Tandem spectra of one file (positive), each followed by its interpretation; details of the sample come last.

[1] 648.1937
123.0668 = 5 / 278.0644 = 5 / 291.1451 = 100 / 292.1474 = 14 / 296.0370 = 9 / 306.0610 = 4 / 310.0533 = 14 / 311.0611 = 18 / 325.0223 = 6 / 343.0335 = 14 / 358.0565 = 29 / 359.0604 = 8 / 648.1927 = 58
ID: Ion formula probably C32H34N5O6S2+. Elutes at 8.0 min.
Peaks:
648.1927 precursor
123.0668 C5H7N4+

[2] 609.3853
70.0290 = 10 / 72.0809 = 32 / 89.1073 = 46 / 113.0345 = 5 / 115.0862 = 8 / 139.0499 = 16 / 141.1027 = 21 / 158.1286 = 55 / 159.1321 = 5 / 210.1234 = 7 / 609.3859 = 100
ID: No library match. Tentative formulas, best first: C31H53N4O8+ (94% of fragment height). Low-mass fragments fit 158.1286 C7H16N3O+, 141.1027 C7H13N2O+, 139.0499 C6H7N2O2+, 115.0862 C5H11N2O+, 113.0345 C4H5N2O2+, 89.1073 C4H13N2+, 72.0809 C4H10N+, 70.0290 C3H4NO+. Elutes at 9.6 min.

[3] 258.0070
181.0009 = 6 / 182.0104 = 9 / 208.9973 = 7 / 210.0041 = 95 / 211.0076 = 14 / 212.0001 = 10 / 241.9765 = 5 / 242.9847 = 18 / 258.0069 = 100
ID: Ion formula probably C10H12NOS3+. Elutes at 8.5 min.
Peaks:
258.0069 precursor
242.9847 C9H9NOS3+•
241.9765 C9H8NOS3+
210.0041 C9H8NOS2+
Chance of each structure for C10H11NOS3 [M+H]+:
CSc1cc(O)c(SC)c2sc(C)nc12 (in silico), p=13%
none of these, p=87%

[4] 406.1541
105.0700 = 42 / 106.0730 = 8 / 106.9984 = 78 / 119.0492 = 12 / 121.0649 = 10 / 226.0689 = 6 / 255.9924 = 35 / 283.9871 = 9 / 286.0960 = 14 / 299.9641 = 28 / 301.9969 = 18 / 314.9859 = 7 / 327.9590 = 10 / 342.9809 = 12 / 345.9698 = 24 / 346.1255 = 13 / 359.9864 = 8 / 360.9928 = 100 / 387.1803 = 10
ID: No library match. No confident formula. Low-mass fragments fit 121.0649 C8H9O+, 105.0700 C8H9+. Elutes at 9.1 min.

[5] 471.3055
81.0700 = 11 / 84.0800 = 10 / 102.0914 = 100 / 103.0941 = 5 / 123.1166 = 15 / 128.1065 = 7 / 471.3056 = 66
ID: Ion formula probably C24H43N2O7+. Elutes at 8.0 min.
Peaks:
471.3056 precursor
128.1065 C7H14NO+
123.1166 C9H15+
102.0914 C5H12NO+
84.0800 C5H10N+
81.0700 C6H9+

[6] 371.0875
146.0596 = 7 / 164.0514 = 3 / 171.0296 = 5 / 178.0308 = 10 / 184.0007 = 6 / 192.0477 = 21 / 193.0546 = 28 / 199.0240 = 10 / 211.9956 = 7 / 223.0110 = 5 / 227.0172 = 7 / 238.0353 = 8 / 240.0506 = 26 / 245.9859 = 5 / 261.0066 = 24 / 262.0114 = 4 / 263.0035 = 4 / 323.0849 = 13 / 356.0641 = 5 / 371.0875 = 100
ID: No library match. Tentative formulas, best first: C16H17F2N2O4S+ (92% of fragment height). Losses from the precursor: CH4S to 323.0849. Elutes at 7.6 min.

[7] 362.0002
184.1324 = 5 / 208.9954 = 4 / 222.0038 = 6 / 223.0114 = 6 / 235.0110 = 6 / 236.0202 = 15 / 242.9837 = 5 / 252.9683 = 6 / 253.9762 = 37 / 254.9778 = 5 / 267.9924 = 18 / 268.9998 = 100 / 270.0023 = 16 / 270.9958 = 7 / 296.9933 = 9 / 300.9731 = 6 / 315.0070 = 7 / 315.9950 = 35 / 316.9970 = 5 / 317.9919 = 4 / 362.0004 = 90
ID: Likely metal adduct ion. Elutes at 9.6 min.

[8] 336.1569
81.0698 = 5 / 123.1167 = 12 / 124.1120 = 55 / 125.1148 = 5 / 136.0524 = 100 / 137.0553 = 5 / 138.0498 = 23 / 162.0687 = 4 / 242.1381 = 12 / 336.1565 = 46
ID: Ion formula probably C19H23NNaO3+. This ion alone may not settle the call. Elutes at 9.5 min.
Peaks:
336.1565 precursor
136.0524 C8H8O2+•
124.1120 C8H14N+
123.1167 C9H15+
81.0698 C6H9+

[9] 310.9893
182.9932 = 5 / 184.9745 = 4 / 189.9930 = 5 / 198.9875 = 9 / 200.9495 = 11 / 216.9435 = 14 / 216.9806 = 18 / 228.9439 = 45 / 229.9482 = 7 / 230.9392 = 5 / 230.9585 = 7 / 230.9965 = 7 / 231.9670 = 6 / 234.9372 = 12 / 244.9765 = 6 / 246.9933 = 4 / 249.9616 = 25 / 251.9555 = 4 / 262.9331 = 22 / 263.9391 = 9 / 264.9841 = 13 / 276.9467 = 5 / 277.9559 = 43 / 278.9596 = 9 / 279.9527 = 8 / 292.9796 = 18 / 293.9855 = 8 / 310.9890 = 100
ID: Likely inorganic or metal-containing ion. Elutes at 8.0 min.

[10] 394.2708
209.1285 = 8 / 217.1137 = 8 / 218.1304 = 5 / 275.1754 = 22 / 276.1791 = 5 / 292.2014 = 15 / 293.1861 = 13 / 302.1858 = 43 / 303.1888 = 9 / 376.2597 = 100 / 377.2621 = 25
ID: Ion C21H36N3O4+, likely [M+H]+ of C21H35N3O4; structure open. Elutes at 9.4 min.
Peaks:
376.2597 C21H34N3O3+
302.1858 C19H26O3+•
293.1861 C16H25N2O3+
292.2014 C16H26N3O2+
275.1754 C16H23N2O2+
209.1285 C11H17N2O2+
Chance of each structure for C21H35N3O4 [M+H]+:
CC(C)(C)C(=O)NCC1OC(Cc2cc(CN3CCCCC3)on2)CCC1O (in silico), p=10%
none of these, p=90%

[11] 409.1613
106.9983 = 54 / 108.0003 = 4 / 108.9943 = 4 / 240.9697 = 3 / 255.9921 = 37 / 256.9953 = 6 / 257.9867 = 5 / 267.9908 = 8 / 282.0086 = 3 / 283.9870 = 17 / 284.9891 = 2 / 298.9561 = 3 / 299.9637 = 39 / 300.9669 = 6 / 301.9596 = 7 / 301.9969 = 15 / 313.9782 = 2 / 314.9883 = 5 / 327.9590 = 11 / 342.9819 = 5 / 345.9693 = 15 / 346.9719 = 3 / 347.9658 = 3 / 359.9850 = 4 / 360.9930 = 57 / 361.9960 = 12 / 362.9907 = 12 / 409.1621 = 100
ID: Ion formula probably C22H26NaO6+. This ion alone may not settle the call. Much of the strong signal is not assigned to this ion. Elutes at 9.2 min.

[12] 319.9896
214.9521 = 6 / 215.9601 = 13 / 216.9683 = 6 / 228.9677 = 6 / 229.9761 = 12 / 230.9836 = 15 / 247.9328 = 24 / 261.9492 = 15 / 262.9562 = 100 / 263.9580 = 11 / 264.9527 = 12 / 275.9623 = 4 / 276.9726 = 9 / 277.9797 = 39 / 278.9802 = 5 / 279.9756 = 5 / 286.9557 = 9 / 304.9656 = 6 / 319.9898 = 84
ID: Likely inorganic or metal-containing ion. Elutes at 8.5 min.

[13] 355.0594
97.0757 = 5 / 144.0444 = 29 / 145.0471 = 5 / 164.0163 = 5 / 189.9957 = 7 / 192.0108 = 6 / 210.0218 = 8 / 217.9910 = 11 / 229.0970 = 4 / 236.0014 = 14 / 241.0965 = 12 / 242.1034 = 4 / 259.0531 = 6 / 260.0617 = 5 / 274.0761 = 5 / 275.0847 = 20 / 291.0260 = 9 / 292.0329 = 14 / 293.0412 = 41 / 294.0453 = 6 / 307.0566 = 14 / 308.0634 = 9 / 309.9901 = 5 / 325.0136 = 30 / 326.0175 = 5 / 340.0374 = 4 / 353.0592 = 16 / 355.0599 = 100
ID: Ion C15H19N2O2S3+, likely [M+H]+ of C15H18N2O2S3; structure open. Elutes at 8.3 min.
Peaks:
355.0599 precursor
340.0374 C14H16N2O2S3+•
325.0136 C13H13N2O2S3+
308.0634 C14H16N2O2S2+•
307.0566 C14H15N2O2S2+
293.0412 C13H13N2O2S2+
292.0329 C13H12N2O2S2+•
291.0260 C13H11N2O2S2+
275.0847 C14H15N2O2S+
274.0761 C14H14N2O2S+•
260.0617 C13H12N2O2S+•
259.0531 C13H11N2O2S+
241.0965 C12H19NS2+•
192.0108 C9H6NO2S+
164.0163 C8H6NOS+
144.0444 C9H6NO+
97.0757 C5H9N2+

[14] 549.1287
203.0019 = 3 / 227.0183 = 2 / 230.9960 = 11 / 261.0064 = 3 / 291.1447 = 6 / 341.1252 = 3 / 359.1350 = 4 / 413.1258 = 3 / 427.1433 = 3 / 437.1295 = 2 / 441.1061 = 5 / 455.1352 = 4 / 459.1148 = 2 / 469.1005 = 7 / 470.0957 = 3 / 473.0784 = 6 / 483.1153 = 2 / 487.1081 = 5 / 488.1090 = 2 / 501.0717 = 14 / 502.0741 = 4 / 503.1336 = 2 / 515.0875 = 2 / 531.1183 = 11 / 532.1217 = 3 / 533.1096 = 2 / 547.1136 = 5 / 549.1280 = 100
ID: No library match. Tentative formulas, best first: C23H22FN4O11+ (94% of fragment height). Losses from the precursor: H2O to 531.1183. Elutes at 8.0 min.

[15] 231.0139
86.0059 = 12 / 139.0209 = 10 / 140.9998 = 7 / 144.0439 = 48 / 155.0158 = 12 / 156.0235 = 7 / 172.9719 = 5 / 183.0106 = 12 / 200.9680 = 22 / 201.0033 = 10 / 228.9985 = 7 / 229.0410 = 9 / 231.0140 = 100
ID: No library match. No confident formula. Losses from the precursor: CH2O to 201.0033, CH4S to 183.0106. Elutes at 8.1 min.

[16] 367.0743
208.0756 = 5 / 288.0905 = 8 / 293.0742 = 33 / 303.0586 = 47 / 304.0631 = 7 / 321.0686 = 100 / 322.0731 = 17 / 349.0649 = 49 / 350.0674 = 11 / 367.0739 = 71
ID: Ion C19H15N2O4S+, likely [M+H]+ of C19H14N2O4S; structure open. Elutes at 8.9 min.
Peaks:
367.0739 precursor
349.0649 C19H13N2O3S+
321.0686 C18H13N2O2S+
303.0586 C18H11N2OS+
293.0742 C17H13N2OS+
208.0756 C14H10NO+

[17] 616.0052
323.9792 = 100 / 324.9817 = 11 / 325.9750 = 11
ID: Likely inorganic or metal-containing ion. Elutes at 9.0 min.

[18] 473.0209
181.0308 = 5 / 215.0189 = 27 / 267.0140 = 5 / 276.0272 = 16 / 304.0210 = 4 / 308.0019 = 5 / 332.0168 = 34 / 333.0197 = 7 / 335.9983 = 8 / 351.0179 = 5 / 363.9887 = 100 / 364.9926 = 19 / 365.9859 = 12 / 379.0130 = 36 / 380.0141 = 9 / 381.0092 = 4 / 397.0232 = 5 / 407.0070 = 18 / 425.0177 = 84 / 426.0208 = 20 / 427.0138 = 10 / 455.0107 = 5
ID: Reads as iron adduct ion (FeC14H20NO12Na+). Elutes at 9.6 min.

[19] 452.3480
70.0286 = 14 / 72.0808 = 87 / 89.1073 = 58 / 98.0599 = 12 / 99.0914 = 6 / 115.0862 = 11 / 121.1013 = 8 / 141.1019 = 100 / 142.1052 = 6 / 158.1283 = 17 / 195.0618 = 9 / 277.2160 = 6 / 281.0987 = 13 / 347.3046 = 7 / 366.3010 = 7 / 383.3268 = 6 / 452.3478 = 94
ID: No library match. Tentative formulas, best first: C25H46N3O4+ (85% of fragment height). Low-mass fragments fit 158.1283 C7H16N3O+, 121.1013 C9H13+, 115.0862 C5H11N2O+, 99.0914 C5H11N2+, 89.1073 C4H13N2+, 72.0808 C4H10N+, 70.0286 C3H4NO+. Elutes at 9.7 min.

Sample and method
Organism or sample type: Burkholderia
Acquired on: impact
Run details: time: 24 h; medium: LB; extract: ethyl acetate; strain: Burkholderia cenocepacia J2315
Title: Burkholderia trimethoprim LB
Keywords: Burkholderia, Trimethoprim
